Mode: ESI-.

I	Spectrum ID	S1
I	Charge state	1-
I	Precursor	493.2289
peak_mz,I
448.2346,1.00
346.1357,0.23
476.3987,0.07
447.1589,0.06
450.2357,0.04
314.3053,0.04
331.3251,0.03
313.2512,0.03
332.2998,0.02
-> Tentative composition C22H37O12-. Another ion of the same compound would help confirm this. It comes off at 50.9 min. Energy setting: 35.

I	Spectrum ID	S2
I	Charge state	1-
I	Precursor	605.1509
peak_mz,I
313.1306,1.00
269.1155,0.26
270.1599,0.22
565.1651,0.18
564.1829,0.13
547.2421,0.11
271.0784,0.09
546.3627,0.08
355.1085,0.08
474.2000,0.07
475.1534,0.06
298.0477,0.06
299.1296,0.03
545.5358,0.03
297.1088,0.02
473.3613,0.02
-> Composition C28H29O15-; not identified further. A better scan would help confirm this. It comes off at 50.4 min. Energy setting: 35.
Possible structures for C28H32O16 [M-H-H2O]- (probability): 0.12 isorhamnetin-3-O-rutinoside, COc1cc(-c2oc3cc(O)cc(O)c3c(=O)c2OC2OC(COC3OC(C)C(O)C(O)C3O)C(O)C(O)C2O)ccc1O; 0.88 other

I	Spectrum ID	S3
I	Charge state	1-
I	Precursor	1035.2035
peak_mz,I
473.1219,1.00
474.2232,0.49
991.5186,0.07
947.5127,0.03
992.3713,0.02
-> Tentative composition C48H43O26-. A better scan would help confirm this. It comes off at 50.4 min. Energy setting: 35.

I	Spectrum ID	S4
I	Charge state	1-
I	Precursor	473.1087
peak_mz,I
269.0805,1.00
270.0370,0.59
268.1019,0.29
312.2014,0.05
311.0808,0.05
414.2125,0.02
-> Tentative composition C23H21O11-. May be an in-source fragment. It comes off at 50.5 min. Energy setting: 35.

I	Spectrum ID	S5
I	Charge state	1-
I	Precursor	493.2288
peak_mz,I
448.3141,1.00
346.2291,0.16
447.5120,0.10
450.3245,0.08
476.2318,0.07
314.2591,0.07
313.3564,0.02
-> Tentative composition C22H37O12-. Another ion of the same compound would help confirm this. Much of the strong signal is not assigned to this ion. It comes off at 50.9 min. Energy setting: 35.

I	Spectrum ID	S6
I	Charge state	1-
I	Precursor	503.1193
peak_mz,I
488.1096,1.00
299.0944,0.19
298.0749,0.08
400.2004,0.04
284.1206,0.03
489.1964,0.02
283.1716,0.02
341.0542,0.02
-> Tentative composition C24H23O12-. A better scan would help confirm this. Much of the strong signal is not assigned to this ion. It comes off at 51.0 min. Energy setting: 35.

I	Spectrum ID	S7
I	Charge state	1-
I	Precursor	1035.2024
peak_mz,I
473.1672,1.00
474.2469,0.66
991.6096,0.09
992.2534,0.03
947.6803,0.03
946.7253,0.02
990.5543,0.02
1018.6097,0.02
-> Tentative composition C48H43O26-. A better scan would help confirm this. It comes off at 50.5 min. Energy setting: 35.

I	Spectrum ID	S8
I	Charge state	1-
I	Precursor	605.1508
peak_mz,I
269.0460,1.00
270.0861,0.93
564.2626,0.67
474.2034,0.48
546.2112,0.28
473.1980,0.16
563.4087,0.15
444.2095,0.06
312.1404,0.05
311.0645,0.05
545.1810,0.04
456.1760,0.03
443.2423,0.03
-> Tentative composition C28H29O15-. Much of the strong signal is not assigned to this ion. It comes off at 50.9 min. Energy setting: 35.

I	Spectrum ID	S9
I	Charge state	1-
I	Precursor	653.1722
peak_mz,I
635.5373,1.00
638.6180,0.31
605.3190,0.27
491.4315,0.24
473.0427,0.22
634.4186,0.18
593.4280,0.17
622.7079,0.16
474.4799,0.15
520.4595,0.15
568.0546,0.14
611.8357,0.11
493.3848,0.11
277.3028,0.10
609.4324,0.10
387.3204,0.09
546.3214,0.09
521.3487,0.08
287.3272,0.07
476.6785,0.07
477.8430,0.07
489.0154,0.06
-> Tentative composition C29H33O17-. Much of the strong signal is not assigned to this ion. It comes off at 50.4 min. Energy setting: 35.

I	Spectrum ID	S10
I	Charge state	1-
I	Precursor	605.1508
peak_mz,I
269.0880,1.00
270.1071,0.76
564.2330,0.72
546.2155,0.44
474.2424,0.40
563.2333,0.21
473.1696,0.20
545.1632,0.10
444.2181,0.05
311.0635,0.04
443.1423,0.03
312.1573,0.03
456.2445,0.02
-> Tentative composition C28H29O15-. A better scan would help confirm this. Much of the strong signal is not assigned to this ion. It comes off at 50.9 min. Energy setting: 35.

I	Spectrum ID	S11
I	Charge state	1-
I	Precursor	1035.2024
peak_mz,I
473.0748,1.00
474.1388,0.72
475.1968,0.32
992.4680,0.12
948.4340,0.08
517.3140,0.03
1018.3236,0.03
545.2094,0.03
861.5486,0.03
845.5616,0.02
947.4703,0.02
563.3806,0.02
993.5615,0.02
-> Tentative composition C48H43O26-. A better scan would help confirm this. It comes off at 50.5 min. Energy setting: 35.

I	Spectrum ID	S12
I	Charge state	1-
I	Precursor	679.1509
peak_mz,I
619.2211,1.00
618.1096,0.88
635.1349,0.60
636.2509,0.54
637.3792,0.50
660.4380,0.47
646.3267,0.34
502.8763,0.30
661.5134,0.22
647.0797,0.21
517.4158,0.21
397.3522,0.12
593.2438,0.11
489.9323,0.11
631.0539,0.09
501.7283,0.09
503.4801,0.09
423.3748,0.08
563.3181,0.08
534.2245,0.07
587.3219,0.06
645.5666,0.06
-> Tentative composition C30H31O18-. Much of the strong signal is not assigned to this ion. It comes off at 50.4 min. Energy setting: 35.

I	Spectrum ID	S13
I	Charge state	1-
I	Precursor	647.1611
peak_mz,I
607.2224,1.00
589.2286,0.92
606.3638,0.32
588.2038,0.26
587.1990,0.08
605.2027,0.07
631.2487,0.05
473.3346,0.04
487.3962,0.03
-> Tentative composition C30H31O16-. A better scan would help confirm this. Much of the strong signal is not assigned to this ion. It comes off at 50.7 min. Energy setting: 35.

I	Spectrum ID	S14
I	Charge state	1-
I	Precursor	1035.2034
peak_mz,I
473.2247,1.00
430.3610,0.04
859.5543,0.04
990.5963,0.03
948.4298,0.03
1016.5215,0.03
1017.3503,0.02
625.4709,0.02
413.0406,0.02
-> Tentative composition C48H43O26-. A better scan would help confirm this. It comes off at 50.4 min. Energy setting: 35.

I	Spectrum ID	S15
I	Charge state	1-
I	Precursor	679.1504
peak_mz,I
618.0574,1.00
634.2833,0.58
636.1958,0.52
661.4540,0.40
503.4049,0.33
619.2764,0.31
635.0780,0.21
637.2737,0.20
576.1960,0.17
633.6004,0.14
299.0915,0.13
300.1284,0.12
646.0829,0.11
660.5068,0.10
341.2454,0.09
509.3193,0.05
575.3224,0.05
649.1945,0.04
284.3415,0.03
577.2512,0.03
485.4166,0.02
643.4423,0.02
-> Tentative composition C30H31O18-. A better scan would help confirm this. Much of the strong signal is not assigned to this ion. It comes off at 51.0 min. Energy setting: 35.

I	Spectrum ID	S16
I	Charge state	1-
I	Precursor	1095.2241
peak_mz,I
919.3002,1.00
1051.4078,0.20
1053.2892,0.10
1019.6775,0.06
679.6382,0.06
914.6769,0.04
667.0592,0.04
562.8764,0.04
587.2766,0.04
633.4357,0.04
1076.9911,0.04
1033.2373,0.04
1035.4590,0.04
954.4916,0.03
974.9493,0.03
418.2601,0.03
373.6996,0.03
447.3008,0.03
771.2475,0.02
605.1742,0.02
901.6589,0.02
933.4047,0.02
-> Tentative composition C50H47O28-. Another ion of the same compound would help confirm this. Much of the strong signal is not assigned to this ion. It comes off at 51.0 min. Energy setting: 35.

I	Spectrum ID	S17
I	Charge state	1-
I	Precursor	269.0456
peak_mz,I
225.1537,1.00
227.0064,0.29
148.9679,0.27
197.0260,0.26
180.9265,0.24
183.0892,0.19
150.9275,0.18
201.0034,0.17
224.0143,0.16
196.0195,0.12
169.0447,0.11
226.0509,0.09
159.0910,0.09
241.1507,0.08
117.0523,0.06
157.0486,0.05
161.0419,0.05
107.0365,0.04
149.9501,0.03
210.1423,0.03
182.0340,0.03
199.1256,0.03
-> Tentative composition C15H9O5-. It comes off at 50.9 min. Energy setting: 35.

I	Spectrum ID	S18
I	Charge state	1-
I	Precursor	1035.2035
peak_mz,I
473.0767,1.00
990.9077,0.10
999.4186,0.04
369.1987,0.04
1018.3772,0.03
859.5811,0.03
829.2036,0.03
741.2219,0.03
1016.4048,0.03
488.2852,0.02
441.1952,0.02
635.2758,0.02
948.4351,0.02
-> Tentative composition C48H43O26-. It comes off at 50.4 min. Energy setting: 35.

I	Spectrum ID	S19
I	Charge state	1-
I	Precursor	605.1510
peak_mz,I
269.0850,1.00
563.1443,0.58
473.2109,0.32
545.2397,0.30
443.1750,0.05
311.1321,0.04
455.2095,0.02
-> Tentative composition C28H29O15-. A better scan would help confirm this. Much of the strong signal is not assigned to this ion. It comes off at 50.6 min. Energy setting: 35.

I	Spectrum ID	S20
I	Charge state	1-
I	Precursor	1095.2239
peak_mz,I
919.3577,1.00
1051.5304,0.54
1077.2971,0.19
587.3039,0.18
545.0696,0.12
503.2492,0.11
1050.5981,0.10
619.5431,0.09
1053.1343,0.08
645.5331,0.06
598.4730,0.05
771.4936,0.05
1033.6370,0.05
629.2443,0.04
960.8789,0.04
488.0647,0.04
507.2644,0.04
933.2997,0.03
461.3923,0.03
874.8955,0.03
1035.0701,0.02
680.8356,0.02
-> Tentative composition C50H47O28-. Much of the strong signal is not assigned to this ion. It comes off at 51.1 min. Energy setting: 35.

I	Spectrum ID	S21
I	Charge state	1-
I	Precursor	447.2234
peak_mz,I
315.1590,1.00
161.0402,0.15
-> Tentative composition C21H35O10-. It comes off at 50.8 min. Energy setting: 35.

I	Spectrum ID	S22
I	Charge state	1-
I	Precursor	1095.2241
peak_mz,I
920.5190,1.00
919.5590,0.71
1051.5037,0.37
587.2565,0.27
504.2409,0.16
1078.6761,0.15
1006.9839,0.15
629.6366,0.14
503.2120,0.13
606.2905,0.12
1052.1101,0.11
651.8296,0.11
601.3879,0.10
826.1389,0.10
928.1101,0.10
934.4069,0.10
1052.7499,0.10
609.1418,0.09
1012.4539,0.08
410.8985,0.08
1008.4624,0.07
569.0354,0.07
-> Tentative composition C50H47O28-. Another ion of the same compound would help confirm this. Much of the strong signal is not assigned to this ion. It comes off at 51.1 min. Energy setting: 35.

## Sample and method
Listed for the study as a whole: Petroselinum crispum, blank sample
MS platform: LTQ-FT (Thermo Fisher Scientific)
Sample metadata: treatment: greenhouse grown; cultivar: Paramount; organism: Petroselinum crispum; tissue: shoot
Title: LC-MS analysis of parsley
Accession: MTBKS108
